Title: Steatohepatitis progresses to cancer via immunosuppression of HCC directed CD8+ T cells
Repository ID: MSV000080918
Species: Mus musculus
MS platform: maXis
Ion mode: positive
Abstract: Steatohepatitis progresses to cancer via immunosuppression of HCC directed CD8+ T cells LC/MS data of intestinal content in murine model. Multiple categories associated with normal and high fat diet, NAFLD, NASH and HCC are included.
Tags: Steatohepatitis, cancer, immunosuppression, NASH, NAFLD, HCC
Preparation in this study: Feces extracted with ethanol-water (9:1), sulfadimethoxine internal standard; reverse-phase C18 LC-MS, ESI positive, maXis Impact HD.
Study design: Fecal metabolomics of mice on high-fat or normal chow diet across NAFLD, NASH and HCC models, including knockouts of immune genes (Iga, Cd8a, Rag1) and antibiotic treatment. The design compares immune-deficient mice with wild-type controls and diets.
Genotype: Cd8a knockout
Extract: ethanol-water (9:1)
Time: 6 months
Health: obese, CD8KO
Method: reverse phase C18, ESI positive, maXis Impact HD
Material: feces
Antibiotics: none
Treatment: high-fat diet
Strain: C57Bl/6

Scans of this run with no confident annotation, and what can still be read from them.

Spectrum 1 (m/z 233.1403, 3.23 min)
strong (>30%): 215.1312 197.1181 [C11H17O3+ (2 H2O lost)] 179.1088 [C11H15O2+ (3 H2O lost)] 133.1050
medium (5-30%): 216.1406 187.1483 169.1237 [C10H17O2+ (CH2O2 + H2O lost)] 161.0968 [C11H13O+ (H8O4 lost)] 151.1125 [C10H15O+ (CH6O4 lost)] 107.0874 [C8H11+ (C3H10O5 lost)]
ID: Ion formula probably C11H21O5+. (p = 0.58)

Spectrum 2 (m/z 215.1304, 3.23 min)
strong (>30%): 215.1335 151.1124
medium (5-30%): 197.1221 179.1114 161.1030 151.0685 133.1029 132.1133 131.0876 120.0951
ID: Not annotated.

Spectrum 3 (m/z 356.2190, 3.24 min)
strong (>30%): 227.1771 [C12H23N2O2+ (C5H7NO3 lost)] 199.1842 116.0708 [C5H10NO2+] 86.0959 [C5H12N+]
medium (5-30%): 354.1393 338.2101 [C17H28N3O4+ (H2O lost)] 245.1881 [C12H25N2O3+ (C5H5NO2 lost)] 241.1570 [C12H21N2O3+ (C5H9NO2 lost)] 215.1428 [C15H19O+ (C2H11N3O4 lost)] 197.1309 [C10H17N2O2+ (C7H13NO3 lost)]
ID: Ion formula probably C17H30N3O5+. (p = 0.60)

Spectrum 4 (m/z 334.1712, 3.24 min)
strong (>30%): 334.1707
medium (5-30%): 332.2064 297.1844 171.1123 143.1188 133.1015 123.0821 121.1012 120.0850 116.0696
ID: Ion formula probably C15H28NO5S+. A better scan would help confirm this.

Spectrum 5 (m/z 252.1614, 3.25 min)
strong (>30%): 252.1607 [C14H22NO3+ (precursor)] 206.1555 [C13H20NO+ (CH2O2 lost)]
medium (5-30%): 235.1335 [C14H19O3+ (NH3 lost)] 234.1506 [C14H20NO2+ (H2O lost)] 217.1215 [C14H17O2+ (H2O + NH3 lost)] 207.1611 163.1157 163.0767 [C10H11O2+ (C4H11NO lost)] 149.0865 129.1027
ID: Ion formula probably C14H22NO3+. (p = 0.89)

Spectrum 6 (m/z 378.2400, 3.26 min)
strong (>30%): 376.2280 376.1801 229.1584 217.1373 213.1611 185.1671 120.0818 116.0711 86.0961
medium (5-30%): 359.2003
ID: Small ions: 120.0818 C8H10N+, 116.0711 C5H10NO2+, 86.0961 C5H12N+. Tentative formulas, best first: C20H32N3O4+ 0.11.

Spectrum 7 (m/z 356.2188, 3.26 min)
strong (>30%): 227.1770 [C12H23N2O2+ (C5H7NO3 lost)] 199.1814 [C11H23N2O+ (C6H7NO4 lost)] 116.0699 [C5H10NO2+] 86.0956 [C5H12N+]
medium (5-30%): 354.2216 354.1688 227.1458 [C16H19O+ (CH11N3O4 lost)] 182.0530 136.0767 [C8H10NO+] 132.1034 [C6H14NO2+]
ID: C17H30N3O5+; most likely C17H29N3O5 as [M+H]+. No structure assigned. A better scan would help confirm this. (p = 0.77)

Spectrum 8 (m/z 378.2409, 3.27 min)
strong (>30%): 376.2267 376.1841 261.1610 [C15H21N2O2+ (C5H11NO2 lost)] 245.1308 [C14H17N2O2+ (C6H15NO2 lost)] 229.1586 217.1373 213.1615 [C11H21N2O2+ (C9H11NO2 lost)] 185.1675 [C10H21N2O+ (C10H11NO3 lost)] 120.0824 [C8H10N+] 86.0965 [C5H12N+]
ID: C20H32N3O4+; most likely C20H31N3O4 as [M+H]+. No structure assigned. A better scan would help confirm this. (p = 0.79)

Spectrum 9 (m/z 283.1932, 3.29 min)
strong (>30%): 219.1403 [C14H19O2+ (C2H8O2 lost)] 189.1301 [C13H17O+ (C3H10O3 lost)]
medium (5-30%): 235.1362 [C14H19O3+ (C2H8O lost)] 220.1436 193.0892 178.1028 177.0929 165.0915 [C10H13O2+ (C6H14O2 lost)] 131.0891 99.0791
ID: Ion formula probably C16H27O4+. A better scan would help confirm this. (p = 0.82)

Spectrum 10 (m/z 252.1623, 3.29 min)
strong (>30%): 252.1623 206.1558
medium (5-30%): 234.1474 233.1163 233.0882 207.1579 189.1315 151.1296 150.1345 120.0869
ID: Ion formula C14H22NO3+; adduct and structure open. A better scan would help confirm this.

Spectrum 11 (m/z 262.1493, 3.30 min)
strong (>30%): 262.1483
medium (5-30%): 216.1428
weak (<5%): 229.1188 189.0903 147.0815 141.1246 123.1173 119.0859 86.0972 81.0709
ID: Precursor loses CH2O2 to 216.1428. Small ions: 86.0972 C5H12N+, 81.0709 C6H9+.

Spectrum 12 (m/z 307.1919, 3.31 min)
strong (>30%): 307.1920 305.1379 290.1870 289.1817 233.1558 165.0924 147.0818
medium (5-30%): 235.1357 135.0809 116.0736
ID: Precursor loses H2O to 289.1817.

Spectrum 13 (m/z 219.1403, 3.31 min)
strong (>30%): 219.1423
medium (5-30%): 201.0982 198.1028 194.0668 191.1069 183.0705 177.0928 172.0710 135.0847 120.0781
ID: Precursor loses C3H6 to 177.0928.

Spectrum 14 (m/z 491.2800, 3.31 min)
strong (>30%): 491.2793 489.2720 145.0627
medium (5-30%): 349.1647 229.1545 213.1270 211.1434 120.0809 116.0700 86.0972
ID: Small ions: 116.0700 C5H10NO2+, 86.0972 C5H12N+.

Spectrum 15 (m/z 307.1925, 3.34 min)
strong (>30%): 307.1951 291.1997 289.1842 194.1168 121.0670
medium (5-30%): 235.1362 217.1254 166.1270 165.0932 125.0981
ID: Precursor loses H2O to 289.1842. Small ions: 125.0981 C8H13O+.

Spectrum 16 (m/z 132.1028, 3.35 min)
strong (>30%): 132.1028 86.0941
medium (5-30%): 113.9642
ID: Ion formula probably C6H14NO2+. A better scan would help confirm this.

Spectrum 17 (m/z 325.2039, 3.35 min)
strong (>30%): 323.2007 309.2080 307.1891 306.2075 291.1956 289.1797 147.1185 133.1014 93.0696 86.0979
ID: Small ions: 147.1185 C11H15+, 86.0979 C5H12N+.

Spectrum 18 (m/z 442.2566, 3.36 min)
strong (>30%): 327.1942 [C16H27N2O5+ (C5H9NO2 lost)] 228.1255 [C11H18NO4+] 215.1413 [C10H19N2O3+] 116.0714 [C5H10NO2+]
medium (5-30%): 442.2572 [C21H36N3O7+ (precursor)] 328.1968 229.1568 [C11H21N2O3+] 216.1466 200.1289 [C10H18NO3+] 86.0959 [C5H12N+]
ID: Tentatively COC(=O)CCC(=O)NC(CC(C)C)C(=O)NC(C(=O)N1CCCC1C(=O)O)C(C)C or a related isomer (C21H35N3O7, [M+H]+). (p = 0.52).
Structure candidates for C21H35N3O7 [M+H]+, most likely first: 0.11 COC(=O)CCC(=O)NC(CC(C)C)C(=O)NC(C(=O)N1CCCC1C(=O)O)C(C)C; 0.03 CC(C)CC(NC(=O)CCCC(=O)O)C(=O)NC(C(=O)N1CCCC1C(=O)O)C(C)C (in silico); 0.86 not listed

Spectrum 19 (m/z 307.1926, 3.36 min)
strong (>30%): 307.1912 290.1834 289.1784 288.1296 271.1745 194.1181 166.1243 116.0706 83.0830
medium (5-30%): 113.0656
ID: Ion formula probably C18H27O4+.

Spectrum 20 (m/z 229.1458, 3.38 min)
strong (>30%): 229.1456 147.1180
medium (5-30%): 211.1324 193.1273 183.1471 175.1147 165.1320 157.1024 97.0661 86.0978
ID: Precursor loses 3 H2O to 175.1147. Small ions: 157.1024 C12H13+, 86.0978 C5H12N+.

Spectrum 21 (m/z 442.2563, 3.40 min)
strong (>30%): 327.1933 [C16H27N2O5+ (C5H9NO2 lost)] 228.1247 [C11H18NO4+] 215.1409 [C10H19N2O3+] 200.1299 [C10H18NO3+] 116.0712 [C5H10NO2+]
medium (5-30%): 442.2570 [C21H36N3O7+ (precursor)] 328.1936 [C20H26NO3+ (CH10N2O4 lost)] 229.1570 [C11H21N2O3+] 229.1292 86.0963 [C5H12N+]
ID: Tentatively COC(=O)CCC(=O)NC(CC(C)C)C(=O)NC(C(=O)N1CCCC1C(=O)O)C(C)C or a related isomer (C21H35N3O7, [M+H]+). Likely class: Carboxylic acids and derivatives. (p = 0.52).
Structure candidates for C21H35N3O7 [M+H]+, most likely first: 0.11 COC(=O)CCC(=O)NC(CC(C)C)C(=O)NC(C(=O)N1CCCC1C(=O)O)C(C)C; 0.03 CC(C)CC(NC(=O)CCCC(=O)O)C(=O)NC(C(=O)N1CCCC1C(=O)O)C(C)C (in silico); 0.86 not listed

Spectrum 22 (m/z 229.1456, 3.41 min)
strong (>30%): 229.1434 [C12H21O4+ (precursor)]
medium (5-30%): 211.1324 [C12H19O3+ (H2O lost)] 175.1155 165.1304 157.1011 [C12H13+ (H8O4 lost)] 147.1165 [C11H15+ (CH6O4 lost)] 119.0859 [C9H11+ (C3H10O4 lost)]
weak (<5%): 193.1225 [C12H17O2+ (2 H2O lost)] 123.1174 [C9H15+ (C3H6O4 lost)] 81.0693 [C6H9+ (C6H12O4 lost)]
ID: Probably FA 12:2;O2, C12H20O4, as [M+H]+. (p = 0.71)

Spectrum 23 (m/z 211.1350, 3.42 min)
strong (>30%): 193.1227 [C12H17O2+ (H2O lost)] 175.1149 165.1297 [C11H17O+ (CH2O2 lost)] 157.1009 [C12H13+ (3 H2O lost)] 147.1176 [C11H15+ (CH2O2 + H2O lost)] 123.1179 [C9H15+ (C3H4O3 lost)] 105.0686
medium (5-30%): 211.1331 [C12H19O3+ (precursor)] 119.0866 [C9H11+ (C3H8O3 lost)] 83.0870 [C6H11+ (C6H8O3 lost)]
ID: Ion formula C12H19O3+; adduct and structure open. (p = 0.97)

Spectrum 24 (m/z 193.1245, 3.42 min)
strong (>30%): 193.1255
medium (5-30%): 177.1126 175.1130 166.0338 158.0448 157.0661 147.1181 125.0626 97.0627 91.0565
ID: Precursor loses H2O to 175.1130, CH2O2 to 147.1181, C5H8 to 125.0626. Small ions: 147.1181 C11H15+.

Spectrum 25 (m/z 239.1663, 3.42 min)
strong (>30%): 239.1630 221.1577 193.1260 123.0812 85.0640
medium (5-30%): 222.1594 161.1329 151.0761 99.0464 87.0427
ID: Ion formula probably C14H23O3+.

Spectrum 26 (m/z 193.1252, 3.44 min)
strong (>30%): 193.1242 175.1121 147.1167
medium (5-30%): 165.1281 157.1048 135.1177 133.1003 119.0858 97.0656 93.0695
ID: Precursor loses 2 H2O to 157.1048. Small ions: 135.1177 C10H15+.

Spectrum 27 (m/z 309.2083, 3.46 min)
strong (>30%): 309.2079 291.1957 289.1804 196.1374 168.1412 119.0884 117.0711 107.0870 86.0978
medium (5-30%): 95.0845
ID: Small ions: 117.0711 C9H9+, 107.0870 C8H11+, 86.0978 C5H12N+.

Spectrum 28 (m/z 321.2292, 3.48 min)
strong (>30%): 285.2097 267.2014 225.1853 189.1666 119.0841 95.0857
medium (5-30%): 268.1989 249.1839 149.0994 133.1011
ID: Precursor loses 2 H2O to 285.2097.

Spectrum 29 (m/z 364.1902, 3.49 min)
strong (>30%): 364.1894 [C18H26N3O5+ (precursor)] 336.1932 [C17H26N3O4+ (CO lost)] 246.1166
medium (5-30%): 362.2044 362.1758 309.2052 291.1990 239.1402 [C12H19N2O3+ (C6H7NO2 lost)] 183.0786 [C8H11N2O3+ (C10H15NO2 lost)] 110.0604 [C6H8NO+]
ID: Ion formula probably C18H26N3O5+. A better scan would help confirm this. (p = 0.88)

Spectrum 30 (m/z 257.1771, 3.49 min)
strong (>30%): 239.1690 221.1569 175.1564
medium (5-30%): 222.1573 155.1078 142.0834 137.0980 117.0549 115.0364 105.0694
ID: Ion formula probably C14H25O4+. This ion alone may not settle the call.
